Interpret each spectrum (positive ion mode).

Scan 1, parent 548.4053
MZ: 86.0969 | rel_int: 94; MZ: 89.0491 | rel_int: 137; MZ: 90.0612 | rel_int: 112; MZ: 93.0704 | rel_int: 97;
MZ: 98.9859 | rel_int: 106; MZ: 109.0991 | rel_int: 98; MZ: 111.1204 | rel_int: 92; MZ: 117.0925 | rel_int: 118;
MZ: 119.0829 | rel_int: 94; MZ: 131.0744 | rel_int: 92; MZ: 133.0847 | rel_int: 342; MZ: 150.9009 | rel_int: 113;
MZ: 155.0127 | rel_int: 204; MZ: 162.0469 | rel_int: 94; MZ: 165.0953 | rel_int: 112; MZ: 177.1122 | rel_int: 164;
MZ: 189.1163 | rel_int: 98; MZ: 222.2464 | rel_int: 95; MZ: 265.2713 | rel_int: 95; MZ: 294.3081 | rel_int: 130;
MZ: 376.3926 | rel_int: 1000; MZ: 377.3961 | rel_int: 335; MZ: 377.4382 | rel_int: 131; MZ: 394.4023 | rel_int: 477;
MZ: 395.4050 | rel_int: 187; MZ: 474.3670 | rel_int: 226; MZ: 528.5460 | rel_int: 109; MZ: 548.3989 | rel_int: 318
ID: Ion formula probably C29H59NO6P+. This scan alone may not settle the call. Retention time: 9.3 min.

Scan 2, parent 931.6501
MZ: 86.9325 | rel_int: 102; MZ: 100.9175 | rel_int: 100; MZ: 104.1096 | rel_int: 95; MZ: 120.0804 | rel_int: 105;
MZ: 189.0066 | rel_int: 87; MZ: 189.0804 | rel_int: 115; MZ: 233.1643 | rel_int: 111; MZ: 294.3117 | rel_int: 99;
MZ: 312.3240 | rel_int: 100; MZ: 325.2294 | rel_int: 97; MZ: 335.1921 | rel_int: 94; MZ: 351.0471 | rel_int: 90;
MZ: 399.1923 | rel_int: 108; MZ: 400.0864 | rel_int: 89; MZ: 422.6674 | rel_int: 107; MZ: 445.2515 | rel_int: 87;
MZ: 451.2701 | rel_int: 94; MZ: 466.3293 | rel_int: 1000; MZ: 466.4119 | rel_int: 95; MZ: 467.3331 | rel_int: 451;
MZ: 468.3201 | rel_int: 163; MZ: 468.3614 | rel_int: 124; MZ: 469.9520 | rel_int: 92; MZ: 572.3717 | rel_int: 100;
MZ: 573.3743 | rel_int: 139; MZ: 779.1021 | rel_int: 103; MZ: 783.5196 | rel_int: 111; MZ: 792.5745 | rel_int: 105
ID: The ion is C46H97N2O12P2+. This scan alone may not settle the call. (p = 0.92). Retention time: 7.5 min.
Annotated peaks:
- 312.3240 C20H42NO+
- 233.1643 C14H21N2O+
- 189.0804 C5H19O3P2+
- 120.0804 C8H10N+

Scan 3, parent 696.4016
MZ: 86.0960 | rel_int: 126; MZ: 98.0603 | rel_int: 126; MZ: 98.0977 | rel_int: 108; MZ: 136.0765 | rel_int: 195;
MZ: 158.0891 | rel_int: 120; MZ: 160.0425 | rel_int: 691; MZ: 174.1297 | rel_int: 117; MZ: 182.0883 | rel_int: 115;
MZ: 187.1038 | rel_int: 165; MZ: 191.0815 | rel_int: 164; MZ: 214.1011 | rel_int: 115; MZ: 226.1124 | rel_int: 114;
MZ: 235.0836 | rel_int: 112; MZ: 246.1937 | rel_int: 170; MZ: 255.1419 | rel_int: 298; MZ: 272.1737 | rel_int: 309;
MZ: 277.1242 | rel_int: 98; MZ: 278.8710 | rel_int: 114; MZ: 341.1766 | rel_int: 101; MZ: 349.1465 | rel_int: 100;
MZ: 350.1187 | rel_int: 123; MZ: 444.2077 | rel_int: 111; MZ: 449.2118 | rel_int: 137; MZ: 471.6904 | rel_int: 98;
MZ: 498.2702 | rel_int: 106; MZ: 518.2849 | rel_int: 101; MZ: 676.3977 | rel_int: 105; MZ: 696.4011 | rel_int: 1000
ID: Losses from the precursor: HF to 676.3977. By mass alone: 136.0765 C8H10NO+, 86.0960 C5H12N+. Possible markers: 136.0765 (tyrosine immonium), 86.0960 (leucine or isoleucine immonium). No formula scored well. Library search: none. Retention time: 3.6 min.

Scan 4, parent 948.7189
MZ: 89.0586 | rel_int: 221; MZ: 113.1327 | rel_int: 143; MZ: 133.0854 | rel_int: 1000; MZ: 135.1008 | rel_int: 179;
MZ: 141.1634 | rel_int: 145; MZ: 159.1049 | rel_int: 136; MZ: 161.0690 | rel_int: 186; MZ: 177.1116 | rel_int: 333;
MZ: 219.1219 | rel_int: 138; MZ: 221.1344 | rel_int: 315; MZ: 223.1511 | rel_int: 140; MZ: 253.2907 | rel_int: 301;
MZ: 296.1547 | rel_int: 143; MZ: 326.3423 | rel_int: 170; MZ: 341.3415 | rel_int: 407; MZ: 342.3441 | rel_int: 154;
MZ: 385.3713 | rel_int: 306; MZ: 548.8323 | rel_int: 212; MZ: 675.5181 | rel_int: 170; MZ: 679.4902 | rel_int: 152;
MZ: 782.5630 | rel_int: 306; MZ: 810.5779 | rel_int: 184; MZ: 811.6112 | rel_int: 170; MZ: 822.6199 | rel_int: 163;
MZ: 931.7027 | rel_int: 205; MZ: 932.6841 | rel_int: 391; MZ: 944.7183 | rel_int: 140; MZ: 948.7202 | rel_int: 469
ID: By mass alone: 141.1634 C10H21+, 135.1008 C6H15O3+, 113.1327 C8H17+, 89.0586 C4H9O2+. Possible markers: 89.0586 (polyethylene glycol unit). No formula scored well. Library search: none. Retention time: 9.7 min.

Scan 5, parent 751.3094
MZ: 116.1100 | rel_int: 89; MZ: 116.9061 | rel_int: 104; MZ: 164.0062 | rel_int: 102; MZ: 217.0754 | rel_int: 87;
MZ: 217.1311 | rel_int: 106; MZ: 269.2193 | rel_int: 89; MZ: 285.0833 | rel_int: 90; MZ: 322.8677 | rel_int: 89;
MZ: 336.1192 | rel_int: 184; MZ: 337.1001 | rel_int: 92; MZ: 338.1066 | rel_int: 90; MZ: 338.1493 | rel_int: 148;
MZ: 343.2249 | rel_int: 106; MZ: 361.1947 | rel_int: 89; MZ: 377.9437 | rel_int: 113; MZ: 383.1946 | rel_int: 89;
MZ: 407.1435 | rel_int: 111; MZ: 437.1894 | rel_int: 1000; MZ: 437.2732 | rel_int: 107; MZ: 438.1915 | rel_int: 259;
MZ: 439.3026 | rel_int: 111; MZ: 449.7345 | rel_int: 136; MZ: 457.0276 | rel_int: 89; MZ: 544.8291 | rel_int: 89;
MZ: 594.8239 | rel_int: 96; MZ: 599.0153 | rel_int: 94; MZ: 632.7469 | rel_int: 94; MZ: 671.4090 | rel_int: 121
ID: No formula scored well. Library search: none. Retention time: 5.9 min.

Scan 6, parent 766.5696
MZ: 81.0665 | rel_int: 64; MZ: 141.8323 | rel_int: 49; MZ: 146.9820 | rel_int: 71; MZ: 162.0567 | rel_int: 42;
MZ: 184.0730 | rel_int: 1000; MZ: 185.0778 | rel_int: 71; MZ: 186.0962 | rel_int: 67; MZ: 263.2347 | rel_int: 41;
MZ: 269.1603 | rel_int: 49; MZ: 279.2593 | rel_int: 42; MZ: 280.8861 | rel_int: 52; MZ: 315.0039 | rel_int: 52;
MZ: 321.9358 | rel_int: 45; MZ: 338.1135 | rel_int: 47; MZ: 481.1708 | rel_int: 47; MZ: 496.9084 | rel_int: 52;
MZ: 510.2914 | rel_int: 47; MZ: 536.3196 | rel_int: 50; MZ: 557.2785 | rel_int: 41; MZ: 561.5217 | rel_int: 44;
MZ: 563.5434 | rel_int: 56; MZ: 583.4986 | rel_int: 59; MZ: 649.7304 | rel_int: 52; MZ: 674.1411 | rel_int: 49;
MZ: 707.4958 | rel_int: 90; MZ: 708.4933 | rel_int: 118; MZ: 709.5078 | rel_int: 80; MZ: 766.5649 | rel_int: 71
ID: Ion formula probably C44H81NO7P+. (p = 0.74). Retention time: 7.8 min.
Annotated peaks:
- 708.4933 C40H71NO7P+ (loss of C4H10)
- 707.4958 C41H72O7P+ (loss of C3H9N)
- 561.5217 C37H69O3+
- 338.1135 C16H21NO5P+
- 184.0730 C5H15NO4P+

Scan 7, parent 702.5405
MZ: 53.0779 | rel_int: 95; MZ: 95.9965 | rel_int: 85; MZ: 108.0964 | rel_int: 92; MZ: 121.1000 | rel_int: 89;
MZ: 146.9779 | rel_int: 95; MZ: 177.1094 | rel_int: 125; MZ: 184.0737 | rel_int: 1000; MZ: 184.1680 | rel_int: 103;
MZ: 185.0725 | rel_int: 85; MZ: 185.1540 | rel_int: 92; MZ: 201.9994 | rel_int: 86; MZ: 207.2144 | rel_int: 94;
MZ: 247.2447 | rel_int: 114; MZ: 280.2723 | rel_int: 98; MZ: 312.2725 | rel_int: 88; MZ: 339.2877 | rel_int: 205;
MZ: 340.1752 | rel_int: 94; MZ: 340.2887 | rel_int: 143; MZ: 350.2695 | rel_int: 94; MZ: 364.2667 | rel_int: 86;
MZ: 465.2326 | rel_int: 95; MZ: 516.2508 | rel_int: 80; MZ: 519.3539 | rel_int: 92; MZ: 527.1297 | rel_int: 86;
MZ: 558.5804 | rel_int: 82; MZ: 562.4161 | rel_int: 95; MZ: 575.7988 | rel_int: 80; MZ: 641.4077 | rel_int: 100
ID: Ion formula probably C39H77NO7P+. Retention time: 8.2 min.
Annotated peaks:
- 350.2695 C21H36NO3+
- 339.2877 C21H39O3+
- 185.1540 C11H21O2+
- 184.0737 C5H15NO4P+
- 121.1000 C9H13+

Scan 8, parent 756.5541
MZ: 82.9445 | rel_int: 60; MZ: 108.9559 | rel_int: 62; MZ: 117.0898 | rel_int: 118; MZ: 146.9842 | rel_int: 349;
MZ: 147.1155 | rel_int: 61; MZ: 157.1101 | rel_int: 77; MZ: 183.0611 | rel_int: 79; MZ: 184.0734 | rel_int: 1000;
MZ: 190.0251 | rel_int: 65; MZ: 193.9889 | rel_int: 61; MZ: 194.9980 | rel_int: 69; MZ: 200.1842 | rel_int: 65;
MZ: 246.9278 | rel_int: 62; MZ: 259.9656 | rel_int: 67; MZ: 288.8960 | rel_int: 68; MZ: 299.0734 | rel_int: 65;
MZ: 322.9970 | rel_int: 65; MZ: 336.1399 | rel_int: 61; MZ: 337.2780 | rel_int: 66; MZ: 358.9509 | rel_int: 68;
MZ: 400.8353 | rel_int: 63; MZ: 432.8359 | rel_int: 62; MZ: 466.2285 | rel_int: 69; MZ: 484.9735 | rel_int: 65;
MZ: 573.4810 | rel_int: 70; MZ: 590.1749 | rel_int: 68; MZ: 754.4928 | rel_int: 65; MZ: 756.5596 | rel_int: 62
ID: C42H79NO8P+; most likely C42H78NO8P as [M+H]+. No structure assigned. Likely class: Glycerophospholipids. (p = 0.84). Retention time: 10.6 min.
Annotated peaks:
- 756.5596 precursor
- 190.0251 C6H9NO4P+
- 184.0734 C5H15NO4P+
- 146.9842 C4H4O4P+
- 117.0898 C6H13O2+

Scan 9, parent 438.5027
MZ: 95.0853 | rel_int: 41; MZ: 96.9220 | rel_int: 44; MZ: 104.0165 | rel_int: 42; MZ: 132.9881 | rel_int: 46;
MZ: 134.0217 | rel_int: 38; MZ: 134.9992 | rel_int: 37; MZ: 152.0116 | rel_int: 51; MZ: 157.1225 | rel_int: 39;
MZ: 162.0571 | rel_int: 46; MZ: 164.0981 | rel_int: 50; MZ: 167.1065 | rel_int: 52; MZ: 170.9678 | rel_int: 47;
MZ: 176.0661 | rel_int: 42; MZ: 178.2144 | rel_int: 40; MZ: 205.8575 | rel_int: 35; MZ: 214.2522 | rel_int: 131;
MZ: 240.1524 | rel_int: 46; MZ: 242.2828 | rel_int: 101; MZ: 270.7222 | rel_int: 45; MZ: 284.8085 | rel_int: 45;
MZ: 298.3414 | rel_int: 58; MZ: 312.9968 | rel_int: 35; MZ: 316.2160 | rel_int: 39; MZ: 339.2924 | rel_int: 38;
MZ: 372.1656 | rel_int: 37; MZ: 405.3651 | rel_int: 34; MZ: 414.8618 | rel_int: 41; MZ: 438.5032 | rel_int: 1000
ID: Ion formula probably C30H64N+. Retention time: 10.9 min.

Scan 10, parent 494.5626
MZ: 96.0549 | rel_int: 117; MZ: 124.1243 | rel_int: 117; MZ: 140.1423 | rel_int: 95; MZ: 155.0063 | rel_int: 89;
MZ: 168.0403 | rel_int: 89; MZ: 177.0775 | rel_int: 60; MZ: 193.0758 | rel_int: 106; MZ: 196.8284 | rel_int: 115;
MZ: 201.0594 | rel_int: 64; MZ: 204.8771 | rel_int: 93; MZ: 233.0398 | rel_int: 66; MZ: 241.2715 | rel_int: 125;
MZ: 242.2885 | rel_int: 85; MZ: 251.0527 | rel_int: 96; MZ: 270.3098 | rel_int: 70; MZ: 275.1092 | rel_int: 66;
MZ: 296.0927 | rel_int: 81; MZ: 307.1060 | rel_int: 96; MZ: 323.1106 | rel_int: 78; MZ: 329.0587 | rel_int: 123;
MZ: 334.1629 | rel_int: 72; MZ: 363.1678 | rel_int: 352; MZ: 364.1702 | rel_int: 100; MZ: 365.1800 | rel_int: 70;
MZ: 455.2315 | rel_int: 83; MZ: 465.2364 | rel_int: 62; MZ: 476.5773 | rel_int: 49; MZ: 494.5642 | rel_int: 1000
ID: Ion formula probably C34H72N+. This scan alone may not settle the call. Retention time: 8.7 min.

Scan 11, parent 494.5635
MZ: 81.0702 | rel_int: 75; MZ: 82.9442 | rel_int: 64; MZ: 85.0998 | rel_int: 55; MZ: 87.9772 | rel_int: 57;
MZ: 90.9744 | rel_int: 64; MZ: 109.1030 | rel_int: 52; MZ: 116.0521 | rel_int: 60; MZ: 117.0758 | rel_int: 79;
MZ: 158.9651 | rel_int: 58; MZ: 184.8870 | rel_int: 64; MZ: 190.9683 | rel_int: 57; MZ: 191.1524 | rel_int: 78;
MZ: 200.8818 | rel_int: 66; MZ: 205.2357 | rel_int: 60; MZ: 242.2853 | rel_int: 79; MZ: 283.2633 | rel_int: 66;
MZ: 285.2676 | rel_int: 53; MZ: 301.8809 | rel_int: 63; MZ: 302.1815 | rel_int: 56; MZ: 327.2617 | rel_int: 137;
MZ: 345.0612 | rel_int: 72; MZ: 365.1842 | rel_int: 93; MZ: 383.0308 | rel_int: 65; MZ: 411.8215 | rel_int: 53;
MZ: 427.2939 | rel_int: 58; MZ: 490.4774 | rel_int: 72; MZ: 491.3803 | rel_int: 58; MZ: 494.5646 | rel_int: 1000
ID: Ion formula probably C34H72N+. This scan alone may not settle the call. Retention time: 10.4 min.

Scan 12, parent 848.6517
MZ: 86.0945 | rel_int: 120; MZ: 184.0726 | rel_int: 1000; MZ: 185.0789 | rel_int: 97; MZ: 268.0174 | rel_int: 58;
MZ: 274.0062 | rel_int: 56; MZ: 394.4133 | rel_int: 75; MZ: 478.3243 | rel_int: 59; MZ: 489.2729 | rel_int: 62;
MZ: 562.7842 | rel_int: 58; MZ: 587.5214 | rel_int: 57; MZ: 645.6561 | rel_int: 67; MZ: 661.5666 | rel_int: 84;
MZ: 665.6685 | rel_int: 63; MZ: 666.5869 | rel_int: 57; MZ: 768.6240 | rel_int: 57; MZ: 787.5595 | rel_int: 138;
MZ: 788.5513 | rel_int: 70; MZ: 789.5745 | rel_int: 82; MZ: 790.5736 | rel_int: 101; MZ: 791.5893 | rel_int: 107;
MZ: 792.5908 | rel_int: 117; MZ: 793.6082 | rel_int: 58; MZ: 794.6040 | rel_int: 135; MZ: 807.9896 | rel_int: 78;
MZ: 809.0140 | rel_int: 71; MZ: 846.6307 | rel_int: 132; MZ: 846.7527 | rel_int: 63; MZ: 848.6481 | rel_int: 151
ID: Likely the lipid PC O-42:6 (C50H90NO7P, [M+H]+). (p = 0.74). Retention time: 9.1 min.
Annotated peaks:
- 848.6481 precursor
- 794.6040 C46H85NO7P+ (loss of C4H6)
- 793.6082 C47H86O7P+ (loss of C3H5N)
- 792.5908 C46H83NO7P+ (loss of C4H8)
- 791.5893 C47H84O7P+ (loss of C3H7N)
- 790.5736 C46H81NO7P+ (loss of C4H10)
- 789.5745 C47H82O7P+ (loss of C3H9N)
- 768.6240 C45H87NO6P+ (loss of C5H4O)
- 661.5666 C42H78O3P+
- 645.6561 C44H85O2+
- 184.0726 C5H15NO4P+

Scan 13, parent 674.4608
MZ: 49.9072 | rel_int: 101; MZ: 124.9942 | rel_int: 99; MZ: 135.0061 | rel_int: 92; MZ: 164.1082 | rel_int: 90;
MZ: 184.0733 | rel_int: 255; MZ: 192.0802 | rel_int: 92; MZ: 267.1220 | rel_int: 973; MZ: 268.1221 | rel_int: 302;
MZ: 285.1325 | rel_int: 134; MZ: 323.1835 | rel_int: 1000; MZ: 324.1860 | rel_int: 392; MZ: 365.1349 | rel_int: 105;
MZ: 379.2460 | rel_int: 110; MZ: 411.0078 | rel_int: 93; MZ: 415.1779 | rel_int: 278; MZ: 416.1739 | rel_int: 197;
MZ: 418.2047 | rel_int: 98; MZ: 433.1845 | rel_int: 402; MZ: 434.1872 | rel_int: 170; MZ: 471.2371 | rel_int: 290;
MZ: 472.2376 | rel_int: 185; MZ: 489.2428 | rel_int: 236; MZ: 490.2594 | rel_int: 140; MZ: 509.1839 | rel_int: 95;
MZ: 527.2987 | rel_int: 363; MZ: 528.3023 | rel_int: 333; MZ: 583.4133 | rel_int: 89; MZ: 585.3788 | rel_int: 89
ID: Ion formula probably C39H64NO8+. Another ion of the same compound would help confirm this. (p = 0.70). Retention time: 8.5 min.
Annotated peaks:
- 585.3788 C35H53O7+ (loss of C4H11NO)
- 490.2594 C27H38O8+•
- 433.1845 C23H29O8+
- 379.2460 C22H35O5+
- 323.1835 C18H27O5+
- 285.1325 C14H21O6+
- 267.1220 C14H19O5+
- 192.0802 C14H10N+
- 184.0733 C9H12O4+•

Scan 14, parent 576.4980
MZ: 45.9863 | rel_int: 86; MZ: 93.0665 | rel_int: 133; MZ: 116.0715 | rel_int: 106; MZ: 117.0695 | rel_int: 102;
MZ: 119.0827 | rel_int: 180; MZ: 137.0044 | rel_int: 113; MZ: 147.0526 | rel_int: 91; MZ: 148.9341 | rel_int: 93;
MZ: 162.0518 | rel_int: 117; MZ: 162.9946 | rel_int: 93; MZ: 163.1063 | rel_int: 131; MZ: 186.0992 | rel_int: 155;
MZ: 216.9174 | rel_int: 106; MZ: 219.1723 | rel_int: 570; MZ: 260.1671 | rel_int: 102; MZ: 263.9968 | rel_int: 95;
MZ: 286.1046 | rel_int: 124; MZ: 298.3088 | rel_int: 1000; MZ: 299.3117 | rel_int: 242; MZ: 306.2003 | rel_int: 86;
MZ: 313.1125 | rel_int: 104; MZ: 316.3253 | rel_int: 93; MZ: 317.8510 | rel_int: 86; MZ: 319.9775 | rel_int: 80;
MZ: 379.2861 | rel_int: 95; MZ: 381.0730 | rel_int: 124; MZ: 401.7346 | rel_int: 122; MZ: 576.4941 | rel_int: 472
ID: Ion formula probably C36H66NO4+. Retention time: 8.6 min.

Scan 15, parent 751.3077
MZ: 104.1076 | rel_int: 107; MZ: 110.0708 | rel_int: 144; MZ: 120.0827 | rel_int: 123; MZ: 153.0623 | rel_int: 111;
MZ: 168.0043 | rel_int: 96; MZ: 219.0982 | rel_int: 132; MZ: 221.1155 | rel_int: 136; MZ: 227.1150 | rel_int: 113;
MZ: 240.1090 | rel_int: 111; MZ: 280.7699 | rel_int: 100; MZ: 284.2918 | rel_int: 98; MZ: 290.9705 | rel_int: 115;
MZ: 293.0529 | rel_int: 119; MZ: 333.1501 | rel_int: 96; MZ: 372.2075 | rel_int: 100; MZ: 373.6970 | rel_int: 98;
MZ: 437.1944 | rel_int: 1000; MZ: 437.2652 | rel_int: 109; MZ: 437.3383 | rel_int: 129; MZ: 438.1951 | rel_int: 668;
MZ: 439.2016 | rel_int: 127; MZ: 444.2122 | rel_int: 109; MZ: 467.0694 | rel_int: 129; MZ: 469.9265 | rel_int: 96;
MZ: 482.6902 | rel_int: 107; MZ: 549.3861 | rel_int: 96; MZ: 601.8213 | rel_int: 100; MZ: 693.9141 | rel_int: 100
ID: By mass alone: 110.0708 C5H8N3+, 104.1076 C5H14NO+. No formula scored well. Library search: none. Retention time: 6.0 min.

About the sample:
Organism or sample type: Homo sapiens
Mass spectrometer: maXis
Material: sputum
Method: C18 reversed-phase, positive ESI, maXis qTOF
Title: Cross Sectional CF Sputum Samples
MassIVE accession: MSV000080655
